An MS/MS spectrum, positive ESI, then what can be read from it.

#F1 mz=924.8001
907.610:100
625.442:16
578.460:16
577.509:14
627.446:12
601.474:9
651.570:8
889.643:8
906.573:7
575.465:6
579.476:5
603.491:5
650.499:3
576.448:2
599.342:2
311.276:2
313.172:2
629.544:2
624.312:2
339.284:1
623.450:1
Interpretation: Best ion formula, uncertain: C59H106NO6+. A better scan would help confirm this. Much of the strong signal is not assigned to this ion. Retention 24.3 min.

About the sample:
Organism: Mus musculus
Acquired on: LTQ-FT Thermo Scientific
Study design: Lipid droplets were isolated from hepatocytes of mice that were fed normal chow, fasted, or fed a high-fat diet. Lipidomic profiles of triacylglycerols and phospholipids were compared to see how nutritional stress changes the lipid droplet lipidome.
Preparation in this study: Lipid droplets isolated from mouse liver, lipids extracted, diluted 1:50 for TG and 1:3 for phospholipids; reverse-phase C18 UHPLC (Hypersil GOLD) with positive ESI on LTQ-FT Ultra.
This injection: method: TG positive mode LC-MS, LTQ ion trap; genotype: wild type; material: hepatocyte lipid droplets; treatment: fed normal chow diet
Study: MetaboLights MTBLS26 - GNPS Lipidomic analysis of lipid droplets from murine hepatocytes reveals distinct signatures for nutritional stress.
